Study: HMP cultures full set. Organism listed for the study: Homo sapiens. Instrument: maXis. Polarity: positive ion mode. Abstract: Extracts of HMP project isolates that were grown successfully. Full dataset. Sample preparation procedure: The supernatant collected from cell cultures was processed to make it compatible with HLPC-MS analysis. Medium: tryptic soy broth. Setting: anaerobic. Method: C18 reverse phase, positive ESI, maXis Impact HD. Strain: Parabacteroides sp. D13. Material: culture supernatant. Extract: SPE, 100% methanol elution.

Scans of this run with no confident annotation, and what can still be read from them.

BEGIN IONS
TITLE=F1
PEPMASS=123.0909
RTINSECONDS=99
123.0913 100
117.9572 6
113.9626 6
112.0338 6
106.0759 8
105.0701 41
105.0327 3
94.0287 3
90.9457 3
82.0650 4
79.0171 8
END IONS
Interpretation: C7H11N2+; most likely C7H10N2 as [M+H]+. No structure assigned.

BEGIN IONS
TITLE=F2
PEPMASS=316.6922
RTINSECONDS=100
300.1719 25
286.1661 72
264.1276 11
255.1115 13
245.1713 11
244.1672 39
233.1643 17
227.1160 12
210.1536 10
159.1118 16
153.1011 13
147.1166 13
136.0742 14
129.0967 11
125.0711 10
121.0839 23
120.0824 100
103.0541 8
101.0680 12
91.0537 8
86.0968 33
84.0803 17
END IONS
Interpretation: Fragments with one fitting formula: 103.0541 C8H7+, 91.0537 C7H7+, 86.0968 C5H12N+, 84.0803 C5H10N+. Often a marker: 86.0968 (leucine or isoleucine immonium), 84.0803 (lysine or pipecolate immonium); isomers are possible.

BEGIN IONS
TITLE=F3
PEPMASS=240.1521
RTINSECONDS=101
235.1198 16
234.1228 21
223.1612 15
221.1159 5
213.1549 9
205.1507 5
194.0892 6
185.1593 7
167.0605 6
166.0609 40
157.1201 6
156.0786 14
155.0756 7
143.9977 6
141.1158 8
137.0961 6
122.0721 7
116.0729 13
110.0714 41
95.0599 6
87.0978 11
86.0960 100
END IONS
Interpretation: Fragments with one fitting formula: 95.0599 C5H7N2+, 86.0960 C5H12N+. Often a marker: 86.0960 (leucine or isoleucine immonium); isomers are possible.

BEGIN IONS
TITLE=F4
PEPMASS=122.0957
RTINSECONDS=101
122.0949 35 C8H12N+ (precursor)
116.9275 11
113.9658 6
111.9659 5
105.0701 100 C8H9+ (NH3 lost)
104.0625 4
104.0077 12
103.0530 5
98.9401 6
95.0491 6
82.0610 5
END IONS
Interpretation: Composition C8H12N+; not identified further. A better scan would help confirm this.

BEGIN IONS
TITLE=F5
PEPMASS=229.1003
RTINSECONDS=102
229.0993 46 C10H17N2O2S+ (precursor)
205.0152 1
182.0999 14
181.0962 100 C9H13N2O2+ (CH4S lost)
181.0546 2
181.0202 1
158.0850 1
153.0999 7
153.0638 1
128.9481 2
125.0705 10 C6H9N2O+
118.9448 1
104.0515 3
86.0971 1
84.0432 1
END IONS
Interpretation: Tentatively cyclo(methionylpropyl), CSCCC1NC(=O)C2CCCN2C1=O or a related isomer (C10H16N2O2S, [M+H]+).
Chance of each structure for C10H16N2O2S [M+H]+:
  cyclo(methionylpropyl), CSCCC1NC(=O)C2CCCN2C1=O: 59%
  none of these: 41%

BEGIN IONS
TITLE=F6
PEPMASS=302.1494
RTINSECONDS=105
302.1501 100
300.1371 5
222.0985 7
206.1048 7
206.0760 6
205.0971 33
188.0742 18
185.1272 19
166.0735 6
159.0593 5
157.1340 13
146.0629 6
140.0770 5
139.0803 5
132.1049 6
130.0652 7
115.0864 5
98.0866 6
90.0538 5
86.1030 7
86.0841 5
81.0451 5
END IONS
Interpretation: Tentatively prolyltryptophan, O=C(O)C(Cc1c[nH]c2ccccc12)NC(=O)C1CCCN1 or a related isomer (C16H19N3O3, [M+H]+).

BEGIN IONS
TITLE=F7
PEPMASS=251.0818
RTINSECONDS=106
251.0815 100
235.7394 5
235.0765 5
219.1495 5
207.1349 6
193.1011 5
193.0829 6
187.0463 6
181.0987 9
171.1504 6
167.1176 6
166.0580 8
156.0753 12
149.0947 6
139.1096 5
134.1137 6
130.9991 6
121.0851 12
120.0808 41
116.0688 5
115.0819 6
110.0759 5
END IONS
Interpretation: Composition C10H16N2NaO2S+; not identified further. This ion alone may not settle the call.

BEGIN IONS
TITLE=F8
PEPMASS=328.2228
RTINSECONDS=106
328.2209 4 C16H30N3O4+ (precursor)
303.0578 3
301.0327 12
299.3728 3
299.1429 8
229.1593 5
221.0907 8
214.1611 18
213.1602 46 C11H21N2O2+
211.1043 3
186.1705 7
185.1641 100 C10H21N2O+
185.1152 3
181.0871 3
164.0703 5 C9H10NO2+
136.0744 21 C8H10NO+
129.1011 3
117.0737 7
116.0704 98 C5H10NO2+
114.0896 3
107.0481 8 C7H7O+
86.0962 58 C5H12N+
END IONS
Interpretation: Tentatively Ile-Val-Pro, CCC(C)C(N)C(=O)NC(C(=O)N1CCCC1C(=O)O)C(C)C or a related isomer (C16H29N3O4, [M+H]+).
Chance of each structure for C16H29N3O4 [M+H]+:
  Val-Leu-Pro, CC(C)CC(NC(=O)C(N)C(C)C)C(=O)N1CCCC1C(=O)O: 17%
  Val-Ile-Pro, CCC(C)C(NC(=O)C(N)C(C)C)C(=O)N1CCCC1C(=O)O: 11%
  Ile-Val-Pro, CCC(C)C(N)C(=O)NC(C(=O)N1CCCC1C(=O)O)C(C)C: 9%
  Leu-Val-Pro, CC(C)CC(N)C(=O)NC(C(=O)N1CCCC1C(=O)O)C(C)C: 7%
  none of these: 56%
